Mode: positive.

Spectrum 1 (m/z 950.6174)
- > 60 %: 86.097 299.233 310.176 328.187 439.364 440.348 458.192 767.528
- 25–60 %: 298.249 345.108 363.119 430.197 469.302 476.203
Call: Small ions: 86.097 C5H12N+. Commonly read as 86.097 (leucine or isoleucine immonium), though other structures fit. No confident formula. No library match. RT 45.4 min.

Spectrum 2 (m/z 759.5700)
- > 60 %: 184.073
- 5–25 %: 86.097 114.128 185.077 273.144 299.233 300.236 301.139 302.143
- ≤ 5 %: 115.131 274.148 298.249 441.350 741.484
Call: Tentatively the lipid PC 34:2 (C42H80NO8P, [M+H]+). The selected precursor is its M+1 isotope peak. Estimated probability 0.64. RT 45.5 min.

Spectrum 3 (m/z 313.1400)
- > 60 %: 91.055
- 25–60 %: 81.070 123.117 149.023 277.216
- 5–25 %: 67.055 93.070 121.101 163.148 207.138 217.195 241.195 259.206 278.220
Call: Small ions: 123.117 C9H15+, 91.055 C7H7+, 81.070 C6H9+. Commonly read as 91.055 (benzyl or tropylium), though other structures fit. No confident formula. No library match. RT 45.5 min.

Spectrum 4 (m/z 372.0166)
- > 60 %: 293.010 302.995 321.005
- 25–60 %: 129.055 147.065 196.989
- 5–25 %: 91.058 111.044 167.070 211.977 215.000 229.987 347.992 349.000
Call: Formula candidates: C9H14N3O9S2+ (89% of fragment height). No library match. RT 45.5 min.

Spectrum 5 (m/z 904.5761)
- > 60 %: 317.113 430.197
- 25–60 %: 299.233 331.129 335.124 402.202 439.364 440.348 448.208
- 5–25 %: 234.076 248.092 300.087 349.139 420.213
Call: No confident formula. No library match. RT 45.7 min.

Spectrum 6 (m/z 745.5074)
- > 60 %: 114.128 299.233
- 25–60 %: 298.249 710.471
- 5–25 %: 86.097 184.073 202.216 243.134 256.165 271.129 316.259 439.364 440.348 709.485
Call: Mass differences fit H2O + NH3 to 710.471, 2 H2O to 709.485. C36H69N6O10+; most likely C36H68N6O10 as [M+H]+. No structure assigned. Class: Carboxylic acids and derivatives. Estimated probability 0.79. RT 45.9 min.

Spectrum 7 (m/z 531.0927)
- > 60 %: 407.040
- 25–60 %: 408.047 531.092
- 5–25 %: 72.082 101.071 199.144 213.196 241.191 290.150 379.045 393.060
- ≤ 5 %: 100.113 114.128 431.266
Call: Small ions: 101.071 C4H9N2O+, 72.082 C4H10N+. No confident formula. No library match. RT 45.9 min.

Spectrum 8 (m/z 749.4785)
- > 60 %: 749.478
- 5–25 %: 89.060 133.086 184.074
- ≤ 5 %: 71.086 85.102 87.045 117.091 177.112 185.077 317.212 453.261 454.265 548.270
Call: Small ions: 89.060 C4H9O2+, 87.045 C4H7O2+, 85.102 C6H13+. Commonly read as 89.060 (polyethylene glycol unit), though other structures fit. No confident formula. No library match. RT 46.0 min.

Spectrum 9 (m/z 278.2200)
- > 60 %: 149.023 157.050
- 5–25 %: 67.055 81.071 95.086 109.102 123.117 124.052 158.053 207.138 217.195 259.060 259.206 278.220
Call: Ion formula probably C18H29O2+. The selected precursor is its M+1 isotope peak. RT 46.3 min.

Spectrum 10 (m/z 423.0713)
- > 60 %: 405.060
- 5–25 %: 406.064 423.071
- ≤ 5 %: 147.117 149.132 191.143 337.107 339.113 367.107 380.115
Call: Mass differences fit H2O to 405.060. Formula candidates: C14H19N2O11S+ (65% of fragment height). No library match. RT 46.5 min.

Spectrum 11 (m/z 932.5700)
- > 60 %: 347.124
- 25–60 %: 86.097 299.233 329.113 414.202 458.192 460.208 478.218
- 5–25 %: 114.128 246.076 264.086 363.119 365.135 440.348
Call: Small ions: 114.128 C7H16N+, 86.097 C5H12N+. Commonly read as 86.097 (leucine or isoleucine immonium), though other structures fit. No confident formula. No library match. RT 46.6 min.

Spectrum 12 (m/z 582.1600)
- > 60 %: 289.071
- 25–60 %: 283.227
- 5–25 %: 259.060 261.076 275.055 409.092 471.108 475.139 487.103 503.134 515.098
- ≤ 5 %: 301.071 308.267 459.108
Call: Formula candidates: C22H33NO15P+ (97% of fragment height). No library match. RT 47.0 min.

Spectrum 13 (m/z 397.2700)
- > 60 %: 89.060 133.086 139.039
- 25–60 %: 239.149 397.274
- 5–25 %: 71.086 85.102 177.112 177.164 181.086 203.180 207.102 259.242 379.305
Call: Small ions: 89.060 C4H9O2+, 85.102 C6H13+, 71.086 C5H11+. Commonly read as 89.060 (polyethylene glycol unit), though other structures fit. Formula candidates: C19H42O6P+ (85% of fragment height). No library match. RT 47.6 min.

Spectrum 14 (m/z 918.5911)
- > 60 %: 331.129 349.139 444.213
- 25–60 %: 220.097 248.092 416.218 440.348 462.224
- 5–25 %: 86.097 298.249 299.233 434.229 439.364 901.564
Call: Small ions: 86.097 C5H12N+. No confident formula. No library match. RT 47.6 min.

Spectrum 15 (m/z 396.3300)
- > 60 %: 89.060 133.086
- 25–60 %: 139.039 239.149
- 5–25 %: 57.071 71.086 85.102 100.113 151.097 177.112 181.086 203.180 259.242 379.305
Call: Mass differences fit NH3 to 379.305. Peaks explained: 239.149 C10H23O6+, 133.086 C6H13O3+, 89.060 C4H9O2+. [M+NH4]+ of C20H42O6; a weak lead is 2-[2-[2-[2-(2-decoxyethoxy)ethoxy]ethoxy]ethoxy]ethanol, CCCCCCCCCCOCCOCCOCCOCCOCCO or something close to it. Class: Organooxygen compounds. Estimated probability 0.52. RT 47.6 min.
Candidates for C20H42O6 [M+NH4]+, with the chance of each: 2-[2-[2-[2-(2-decoxyethoxy)ethoxy]ethoxy]ethoxy]ethanol, CCCCCCCCCCOCCOCCOCCOCCOCCO: 0.52; CCCCC(C)CCCCOCCOCCOCCOCCOCCO: 0.06; CCCCCC(CCC)COCCOCCOCCOCCOCCO: 0.04; other: 0.38

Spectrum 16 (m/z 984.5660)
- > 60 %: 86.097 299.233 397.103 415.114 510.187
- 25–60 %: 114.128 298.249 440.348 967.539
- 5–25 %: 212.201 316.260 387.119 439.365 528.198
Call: Mass differences fit NH3 to 967.539. Small ions: 114.128 C7H16N+, 86.097 C5H12N+. Commonly read as 86.097 (leucine or isoleucine immonium), though other structures fit. No confident formula. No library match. RT 47.7 min.

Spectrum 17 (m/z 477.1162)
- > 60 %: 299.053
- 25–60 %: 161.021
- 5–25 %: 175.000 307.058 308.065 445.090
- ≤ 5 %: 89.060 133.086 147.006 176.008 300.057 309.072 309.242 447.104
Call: Ion formula probably C24H22NaO9+. This ion alone may not settle the call. Estimated probability 0.58. RT 47.7 min.

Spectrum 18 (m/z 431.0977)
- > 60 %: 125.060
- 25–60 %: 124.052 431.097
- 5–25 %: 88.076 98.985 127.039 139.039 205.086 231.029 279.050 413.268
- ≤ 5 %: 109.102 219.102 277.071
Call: Fragment formulas: 279.050 C13H11O7+, 231.029 C12H7O5+, 205.086 C12H13O3+, 139.039 C7H7O3+, 127.039 C6H7O3+, 125.060 C7H9O2+. C21H19O10+; most likely C21H18O10 as [M+H]+. No structure assigned. Estimated probability 0.82. RT 47.9 min.

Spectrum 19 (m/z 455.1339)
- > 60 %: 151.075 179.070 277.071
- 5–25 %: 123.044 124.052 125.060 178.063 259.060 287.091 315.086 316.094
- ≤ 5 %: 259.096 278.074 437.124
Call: Peaks explained: 277.071 C14H13O6+, 259.060 C14H11O5+, 179.070 C10H11O3+, 151.075 C9H11O2+. C24H23O9+; most likely C24H22O9 as [M+H]+. No structure assigned. Estimated probability 0.77. RT 47.9 min.

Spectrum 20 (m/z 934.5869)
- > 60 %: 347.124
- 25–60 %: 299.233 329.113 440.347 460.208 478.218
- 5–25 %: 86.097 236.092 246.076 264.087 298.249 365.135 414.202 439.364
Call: [M+H]+ of C47H79N7O12; a weak lead is Aspercryptin, CCCCCCCCCCC(CO)NC(=O)C(CC(N)=O)NC(=O)C(CCCCCC)NC(=O)C(NC(=O)C(NC(=O)C(CO)N1Cc2c(cc(O)c(C)c2OC)C1=O)C(C)O)C(C)CC or something close to it. Class: Carboxylic acids and derivatives. Estimated probability 0.63. RT 48.0 min.
Candidates for C47H79N7O12 [M+H]+, with the chance of each: Aspercryptin, CCCCCCCCCCC(CO)NC(=O)C(CC(N)=O)NC(=O)C(CCCCCC)NC(=O)C(NC(=O)C(NC(=O)C(CO)N1Cc2c(cc(O)c(C)c2OC)C1=O)C(C)O)C(C)CC: 0.63; other: 0.37

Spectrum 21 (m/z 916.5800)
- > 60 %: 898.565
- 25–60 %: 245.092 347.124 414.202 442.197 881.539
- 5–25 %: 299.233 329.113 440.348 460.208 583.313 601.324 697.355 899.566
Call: Ion formula probably C47H78N7O11+. This ion alone may not settle the call. Estimated probability 0.55. RT 48.0 min.

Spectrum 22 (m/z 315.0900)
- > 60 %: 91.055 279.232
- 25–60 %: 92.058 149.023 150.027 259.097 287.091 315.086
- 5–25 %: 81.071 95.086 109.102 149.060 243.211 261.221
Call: Small ions: 95.086 C7H11+, 91.055 C7H7+, 81.071 C6H9+. Commonly read as 91.055 (benzyl or tropylium), though other structures fit. No confident formula. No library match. RT 48.0 min.

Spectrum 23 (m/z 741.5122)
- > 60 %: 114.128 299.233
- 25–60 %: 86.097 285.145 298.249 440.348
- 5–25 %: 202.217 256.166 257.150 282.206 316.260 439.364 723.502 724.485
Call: Mass differences fit NH3 to 724.485. Ion formula probably C37H69N6O9+. Estimated probability 0.61. RT 48.1 min.

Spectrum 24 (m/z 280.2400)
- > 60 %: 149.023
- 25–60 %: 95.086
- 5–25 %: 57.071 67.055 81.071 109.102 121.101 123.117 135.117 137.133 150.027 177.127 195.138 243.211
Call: Small ions: 109.102 C8H13+, 95.086 C7H11+, 81.071 C6H9+. No confident formula. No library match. RT 48.1 min.

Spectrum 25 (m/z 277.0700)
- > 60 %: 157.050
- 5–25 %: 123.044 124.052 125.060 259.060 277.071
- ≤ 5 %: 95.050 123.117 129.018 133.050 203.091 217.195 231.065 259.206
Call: Mass differences fit H2O to 259.060. Formula candidates: C14H13O6+ (79% of fragment height). If right, neutral C14H12O6, [M+H]+. Under C14H13O6+: peaks explained: 259.060 C14H11O5+, 157.050 C7H9O4+, 125.060 C7H9O2+, 123.044 C7H7O2+. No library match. RT 48.1 min.

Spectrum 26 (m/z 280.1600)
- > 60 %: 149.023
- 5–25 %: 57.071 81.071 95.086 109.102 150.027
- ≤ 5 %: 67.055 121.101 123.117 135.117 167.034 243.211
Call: Small ions: 95.086 C7H11+, 81.071 C6H9+, 57.071 C4H9+. No confident formula. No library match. RT 48.2 min.

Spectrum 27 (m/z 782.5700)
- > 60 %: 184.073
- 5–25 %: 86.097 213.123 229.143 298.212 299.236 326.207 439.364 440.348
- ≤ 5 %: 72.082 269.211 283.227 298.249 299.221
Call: Likely the lipid PC 36:4 (C44H80NO8P, [M+H]+). Estimated probability 0.75. RT 48.3 min.

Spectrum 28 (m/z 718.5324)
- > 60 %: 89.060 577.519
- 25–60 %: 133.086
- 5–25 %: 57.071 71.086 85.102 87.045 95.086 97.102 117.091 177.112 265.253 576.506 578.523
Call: C35H76NO13+; most likely C35H72O13 as [M+NH4]+. No structure assigned. Class: Organooxygen compounds. A better scan would help confirm this. Estimated probability 0.88. RT 48.3 min.
Candidates for C35H72O13 [M+NH4]+, with the chance of each: CCCCCCCCCCCOCCOCCOCCOCCOCCOCCOCCOCCOCCOCCOCCOCCO: 0.39; other: 0.61

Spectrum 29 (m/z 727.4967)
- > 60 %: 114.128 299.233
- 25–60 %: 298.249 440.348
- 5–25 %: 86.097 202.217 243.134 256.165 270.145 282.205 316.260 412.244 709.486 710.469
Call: Mass differences fit NH3 to 710.469, H2O to 709.486. Main product ions: 710.469 C36H64N5O9+, 709.486 C36H65N6O8+, 299.233 C16H31N2O3+, 114.128 C7H16N+. Ion formula probably C36H67N6O9+. Estimated probability 0.59. RT 48.5 min.

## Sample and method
Organism: Aspergillus nidulans
Acquired on: Q Exactive
Preparation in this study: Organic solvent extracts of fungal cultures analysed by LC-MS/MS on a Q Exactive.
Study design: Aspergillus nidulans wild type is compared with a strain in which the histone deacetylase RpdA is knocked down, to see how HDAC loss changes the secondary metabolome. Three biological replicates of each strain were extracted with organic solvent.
Extract: organic solvent extract
Strain: FGSC A4
Genotype: rpdA knockdown
Data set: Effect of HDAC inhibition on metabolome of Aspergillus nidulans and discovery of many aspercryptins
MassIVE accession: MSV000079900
